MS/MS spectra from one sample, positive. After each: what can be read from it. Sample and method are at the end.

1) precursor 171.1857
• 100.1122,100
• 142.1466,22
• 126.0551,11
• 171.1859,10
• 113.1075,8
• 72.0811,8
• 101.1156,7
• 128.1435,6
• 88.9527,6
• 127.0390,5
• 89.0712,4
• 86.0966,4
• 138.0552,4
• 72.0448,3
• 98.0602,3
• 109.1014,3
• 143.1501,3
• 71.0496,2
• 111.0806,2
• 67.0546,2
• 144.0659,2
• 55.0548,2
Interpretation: C10H23N2+; most likely C10H22N2 as [M+H]+. No structure assigned. (p = 0.86). Eluted at 3.4 min.
Fragment ions: 72.0811 C4H10N+; 86.0966 C5H12N+; 100.1122 C6H14N+; 113.1075 C6H13N2+; 128.1435 C8H18N+; 171.1859 C10H23N2+ (precursor)
Candidates for C10H22N2 [M+H]+, with the chance of each: N,N,N',N'-tetraethylethene-1,2-diamine, CCN(C=CN(CC)CC)CC (17%); none of these (83%)

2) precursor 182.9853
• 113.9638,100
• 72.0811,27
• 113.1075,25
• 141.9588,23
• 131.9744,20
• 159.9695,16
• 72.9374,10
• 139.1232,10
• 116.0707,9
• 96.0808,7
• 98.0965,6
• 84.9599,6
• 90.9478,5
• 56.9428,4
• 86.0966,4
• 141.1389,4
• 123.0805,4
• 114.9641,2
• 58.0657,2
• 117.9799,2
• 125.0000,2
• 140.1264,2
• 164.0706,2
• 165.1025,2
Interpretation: Reads as inorganic or metal-containing ion. (p = 0.80). Eluted at 3.5 min.

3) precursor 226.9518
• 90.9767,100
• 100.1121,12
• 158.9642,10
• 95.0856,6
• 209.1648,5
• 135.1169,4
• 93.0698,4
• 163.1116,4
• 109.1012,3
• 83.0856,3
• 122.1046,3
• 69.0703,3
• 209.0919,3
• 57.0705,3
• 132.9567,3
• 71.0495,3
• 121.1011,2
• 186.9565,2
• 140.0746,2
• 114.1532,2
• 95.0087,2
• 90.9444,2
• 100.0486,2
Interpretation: Reads as salt cluster ion (C3H3O6Na4+). (p = 0.97). Eluted at 3.4 min.

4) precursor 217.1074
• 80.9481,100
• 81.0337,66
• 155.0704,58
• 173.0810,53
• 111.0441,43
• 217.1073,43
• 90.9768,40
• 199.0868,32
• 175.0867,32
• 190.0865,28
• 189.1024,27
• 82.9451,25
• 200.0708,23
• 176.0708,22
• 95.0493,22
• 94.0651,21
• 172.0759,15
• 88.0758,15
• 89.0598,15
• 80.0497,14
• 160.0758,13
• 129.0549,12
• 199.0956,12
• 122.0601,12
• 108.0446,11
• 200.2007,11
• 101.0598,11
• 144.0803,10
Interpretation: Tentative composition C10H17O5+. This scan alone may not settle the call. Much of the strong signal is not assigned to this ion. Eluted at 3.3 min.

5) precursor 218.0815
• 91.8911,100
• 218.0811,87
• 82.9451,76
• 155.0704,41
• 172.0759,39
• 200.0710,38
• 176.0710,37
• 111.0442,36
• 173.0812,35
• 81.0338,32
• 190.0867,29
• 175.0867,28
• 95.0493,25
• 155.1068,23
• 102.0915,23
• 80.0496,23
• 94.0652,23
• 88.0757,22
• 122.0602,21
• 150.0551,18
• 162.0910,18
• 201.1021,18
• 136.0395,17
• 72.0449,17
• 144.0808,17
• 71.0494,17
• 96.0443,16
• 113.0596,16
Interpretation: C12H12NO3+; most likely C12H11NO3 as [M+H]+. No structure assigned. This scan alone may not settle the call. (p = 0.78). Eluted at 3.5 min.
Fragment ions: 71.0494 C4H7O+; 72.0449 C3H6NO+; 80.0496 C5H6N+; 81.0338 C5H5O+; 94.0652 C6H8N+; 95.0493 C6H7O+; 96.0443 C5H6NO+; 111.0442 C6H7O2+; 113.0596 C6H9O2+; 122.0602 C7H8NO+; 136.0395 C7H6NO2+; 144.0808 C10H10N+; 150.0551 C8H8NO2+; 162.0910 C10H12NO+; 172.0759 C11H10NO+; 176.0710 C10H10NO2+; 190.0867 C11H12NO2+; 200.0710 C12H10NO2+; 218.0811 C12H12NO3+ (precursor)

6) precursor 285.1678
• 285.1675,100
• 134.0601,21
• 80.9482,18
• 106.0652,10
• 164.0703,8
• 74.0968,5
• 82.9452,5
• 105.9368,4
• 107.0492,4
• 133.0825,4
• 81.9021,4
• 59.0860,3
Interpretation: Fragments with one fitting formula: 107.0492 C7H7O+, 106.0652 C7H8N+, 74.0968 C4H12N+, 59.0860 C4H11+. Formula: undetermined. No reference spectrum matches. Eluted at 3.7 min.

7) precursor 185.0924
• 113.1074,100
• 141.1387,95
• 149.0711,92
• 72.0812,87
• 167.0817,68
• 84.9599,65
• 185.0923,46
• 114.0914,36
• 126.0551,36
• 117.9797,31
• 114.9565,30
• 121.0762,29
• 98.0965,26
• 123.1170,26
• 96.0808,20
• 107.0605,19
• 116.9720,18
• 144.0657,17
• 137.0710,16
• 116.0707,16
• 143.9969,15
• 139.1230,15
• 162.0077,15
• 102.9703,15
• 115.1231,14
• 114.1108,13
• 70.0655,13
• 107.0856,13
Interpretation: C8H13N2O3+; most likely C8H12N2O3 as [M+H]+. No structure assigned. (p = 0.76). Eluted at 3.6 min.
Fragment ions: 70.0655 C4H8N+; 72.0812 C4H10N+; 96.0808 C6H10N+; 98.0965 C6H12N+; 107.0605 C6H7N2+; 113.1074 C6H13N2+; 114.0914 C6H12NO+; 116.0707 C5H10NO2+; 121.0762 C7H9N2+; 126.0551 C6H8NO2+; 137.0710 C7H9N2O+; 144.0657 C6H10NO3+; 149.0711 C8H9N2O+; 167.0817 C8H11N2O2+; 185.0923 C8H13N2O3+ (precursor)
Candidates for C8H12N2O3 [M+H]+, with the chance of each: 4-pyrazin-2-ylbutane-1,2,3-triol, OCC(O)C(O)Cc1cnccn1 (18%); 3-[3-(hydroxymethyl)pyrazin-2-yl]propane-1,2-diol, OCc1nccnc1CC(O)CO (3%); [5,6-bis(hydroxymethyl)-3-methylpyrazin-2-yl]methanol, Cc1nc(CO)c(CO)nc1CO (3%); none of these (76%)

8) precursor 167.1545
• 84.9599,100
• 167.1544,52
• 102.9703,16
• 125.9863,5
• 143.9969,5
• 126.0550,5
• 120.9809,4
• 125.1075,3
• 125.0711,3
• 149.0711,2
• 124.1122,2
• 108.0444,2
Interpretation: Tentative composition C10H19N2+. This ion alone may not settle the call. Much of the strong signal is not assigned to this ion. Eluted at 3.6 min.

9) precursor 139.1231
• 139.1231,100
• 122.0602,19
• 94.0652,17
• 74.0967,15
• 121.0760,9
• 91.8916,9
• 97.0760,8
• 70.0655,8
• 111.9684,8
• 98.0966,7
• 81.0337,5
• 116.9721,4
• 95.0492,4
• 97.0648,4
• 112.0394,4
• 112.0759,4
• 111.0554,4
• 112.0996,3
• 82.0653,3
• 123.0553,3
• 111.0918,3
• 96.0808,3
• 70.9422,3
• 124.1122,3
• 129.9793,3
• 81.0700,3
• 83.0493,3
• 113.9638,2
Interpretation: Tentative composition C8H15N2+. Eluted at 3.5 min.

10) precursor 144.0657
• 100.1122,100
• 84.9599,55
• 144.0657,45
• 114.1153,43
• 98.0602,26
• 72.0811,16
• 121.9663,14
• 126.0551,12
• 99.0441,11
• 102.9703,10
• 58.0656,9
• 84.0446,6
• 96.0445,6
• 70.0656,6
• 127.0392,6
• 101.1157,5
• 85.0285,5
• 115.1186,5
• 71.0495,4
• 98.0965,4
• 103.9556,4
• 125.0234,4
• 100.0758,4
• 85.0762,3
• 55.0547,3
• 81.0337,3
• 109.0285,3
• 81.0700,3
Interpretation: The ion is C6H10NO3+. This ion alone may not settle the call. Much of the strong signal is not assigned to this ion. Eluted at 3.6 min.

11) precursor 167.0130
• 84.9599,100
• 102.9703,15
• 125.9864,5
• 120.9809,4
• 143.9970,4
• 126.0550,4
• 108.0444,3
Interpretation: Reads as inorganic or metal-containing ion. (p = 0.80). Eluted at 3.3 min.

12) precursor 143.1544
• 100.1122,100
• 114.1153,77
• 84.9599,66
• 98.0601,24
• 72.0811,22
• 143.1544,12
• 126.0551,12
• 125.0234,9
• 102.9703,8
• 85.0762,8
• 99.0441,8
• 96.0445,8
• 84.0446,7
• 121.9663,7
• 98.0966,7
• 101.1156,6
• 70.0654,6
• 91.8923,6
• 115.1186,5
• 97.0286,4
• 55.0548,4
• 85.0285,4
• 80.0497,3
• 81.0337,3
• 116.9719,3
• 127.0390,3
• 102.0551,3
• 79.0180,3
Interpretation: C8H19N2+; most likely C8H18N2 as [M+H]+. No structure assigned. (p = 0.81). Eluted at 3.5 min.
Fragment ions: 70.0654 C4H8N+; 72.0811 C4H10N+; 85.0762 C4H9N2+; 98.0966 C6H12N+; 100.1122 C6H14N+; 143.1544 C8H19N2+ (precursor)

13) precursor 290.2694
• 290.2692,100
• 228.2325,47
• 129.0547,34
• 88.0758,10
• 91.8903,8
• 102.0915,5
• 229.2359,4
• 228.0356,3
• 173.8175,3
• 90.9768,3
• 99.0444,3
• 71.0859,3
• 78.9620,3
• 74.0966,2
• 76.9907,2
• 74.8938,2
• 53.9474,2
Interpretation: Tentatively 2-[decyl-[2-(2-hydroxyethoxy)ethyl]amino]ethanol, CCCCCCCCCCN(CCO)CCOCCO or a related isomer (C16H35NO3, [M+H]+). (p = 0.62). Eluted at 3.6 min.
Fragment ions: 71.0859 C5H11+; 74.0966 C4H12N+; 88.0758 C4H10NO+; 99.0444 C5H7O2+; 102.0915 C5H12NO+; 228.2325 C14H30NO+; 290.2692 C16H36NO3+ (precursor)
Candidates for C16H35NO3 [M+H]+, with the chance of each: 2-[decyl-[2-(2-hydroxyethoxy)ethyl]amino]ethanol, CCCCCCCCCCN(CCO)CCOCCO (62%); none of these (38%)

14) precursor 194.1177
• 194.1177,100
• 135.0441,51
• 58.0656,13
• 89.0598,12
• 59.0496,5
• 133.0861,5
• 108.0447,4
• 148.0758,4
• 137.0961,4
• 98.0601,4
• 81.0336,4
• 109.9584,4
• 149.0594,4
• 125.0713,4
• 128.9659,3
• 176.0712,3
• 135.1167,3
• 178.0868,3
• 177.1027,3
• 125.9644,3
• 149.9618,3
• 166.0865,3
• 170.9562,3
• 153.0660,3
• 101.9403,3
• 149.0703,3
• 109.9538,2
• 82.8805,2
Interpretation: C11H16NO2+; most likely C11H15NO2 as [M+H]+. No structure assigned. (p = 0.87). Eluted at 3.6 min.
Fragment ions: 58.0656 C3H8N+; 59.0496 C3H7O+; 81.0336 C5H5O+; 98.0601 C5H8NO+; 108.0447 C6H6NO+; 135.0441 C8H7O2+; 135.1167 C10H15+; 137.0961 C9H13O+; 148.0758 C9H10NO+; 149.0594 C9H9O2+; 166.0865 C9H12NO2+; 178.0868 C10H12NO2+; 194.1177 C11H16NO2+ (precursor)

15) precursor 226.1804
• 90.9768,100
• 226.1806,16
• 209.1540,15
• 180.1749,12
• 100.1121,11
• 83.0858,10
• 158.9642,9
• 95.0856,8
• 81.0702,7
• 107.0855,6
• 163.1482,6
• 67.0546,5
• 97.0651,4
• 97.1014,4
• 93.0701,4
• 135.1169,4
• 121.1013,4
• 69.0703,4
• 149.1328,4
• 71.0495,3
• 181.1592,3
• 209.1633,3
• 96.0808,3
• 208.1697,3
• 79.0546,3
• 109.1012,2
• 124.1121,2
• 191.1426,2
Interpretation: Tentative composition C13H24NO2+. Much of the strong signal is not assigned to this ion. Eluted at 3.7 min.

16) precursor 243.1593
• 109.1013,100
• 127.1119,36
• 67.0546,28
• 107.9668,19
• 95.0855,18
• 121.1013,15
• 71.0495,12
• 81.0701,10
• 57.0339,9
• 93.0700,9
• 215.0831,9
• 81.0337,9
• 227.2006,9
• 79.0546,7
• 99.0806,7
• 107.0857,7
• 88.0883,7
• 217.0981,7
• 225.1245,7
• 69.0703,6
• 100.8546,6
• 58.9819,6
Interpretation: C13H23O4+; most likely C13H22O4 as [M+H]+. No structure assigned. (p = 0.81). Eluted at 3.4 min.
Fragment ions: 57.0339 C3H5O+; 67.0546 C5H7+; 69.0703 C5H9+; 71.0495 C4H7O+; 79.0546 C6H7+; 81.0337 C5H5O+; 81.0701 C6H9+; 93.0700 C7H9+; 95.0855 C7H11+; 99.0806 C6H11O+; 107.0857 C8H11+; 109.1013 C8H13+; 121.1013 C9H13+; 127.1119 C8H15O+

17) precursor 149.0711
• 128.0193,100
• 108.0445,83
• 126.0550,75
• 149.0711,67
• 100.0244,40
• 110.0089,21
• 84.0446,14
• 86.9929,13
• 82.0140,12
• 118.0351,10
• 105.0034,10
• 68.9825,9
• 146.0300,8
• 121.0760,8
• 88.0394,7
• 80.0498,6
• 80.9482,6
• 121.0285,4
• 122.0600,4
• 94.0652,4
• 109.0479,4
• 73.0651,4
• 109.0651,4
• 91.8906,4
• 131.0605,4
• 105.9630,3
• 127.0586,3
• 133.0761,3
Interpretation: The ion is C8H9N2O+. This scan alone may not settle the call. Much of the strong signal is not assigned to this ion. Eluted at 3.3 min.

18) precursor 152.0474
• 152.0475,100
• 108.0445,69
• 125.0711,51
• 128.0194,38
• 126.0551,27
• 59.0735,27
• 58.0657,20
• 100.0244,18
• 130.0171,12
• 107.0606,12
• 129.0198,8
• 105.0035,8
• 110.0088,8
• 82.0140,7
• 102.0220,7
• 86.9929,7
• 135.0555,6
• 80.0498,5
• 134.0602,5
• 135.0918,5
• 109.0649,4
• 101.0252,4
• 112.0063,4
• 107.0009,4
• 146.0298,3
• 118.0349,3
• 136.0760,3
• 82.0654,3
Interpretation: Tentative composition C6H11KNO+. This ion alone may not settle the call. Much of the strong signal is not assigned to this ion. Eluted at 3.4 min.

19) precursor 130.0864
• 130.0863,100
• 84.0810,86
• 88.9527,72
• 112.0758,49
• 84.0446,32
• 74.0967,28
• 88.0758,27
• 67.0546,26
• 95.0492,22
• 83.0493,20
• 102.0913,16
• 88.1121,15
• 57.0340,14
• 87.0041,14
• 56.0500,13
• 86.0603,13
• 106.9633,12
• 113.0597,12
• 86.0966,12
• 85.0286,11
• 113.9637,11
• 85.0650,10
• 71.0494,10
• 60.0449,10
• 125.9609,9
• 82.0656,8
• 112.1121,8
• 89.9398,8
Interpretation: C6H12NO2+; most likely C6H11NO2 as [M+H]+. No structure assigned. (p = 0.81). Eluted at 3.3 min.
Fragment ions: 56.0500 C3H6N+; 57.0340 C3H5O+; 60.0449 C2H6NO+; 67.0546 C5H7+; 71.0494 C4H7O+; 74.0967 C4H12N+; 82.0656 C5H8N+; 83.0493 C5H7O+; 84.0446 C4H6NO+; 84.0810 C5H10N+; 85.0286 C4H5O2+; 85.0650 C5H9O+; 86.0603 C4H8NO+; 86.0966 C5H12N+; 88.0758 C4H10NO+; 95.0492 C6H7O+; 102.0913 C5H12NO+; 112.0758 C6H10NO+; 113.0597 C6H9O2+; 130.0863 C6H12NO2+ (precursor)

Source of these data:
Source: Homo sapiens
MS platform: Q Exactive
Material: human milk
Tags: Human milk, Breastmilk
Repository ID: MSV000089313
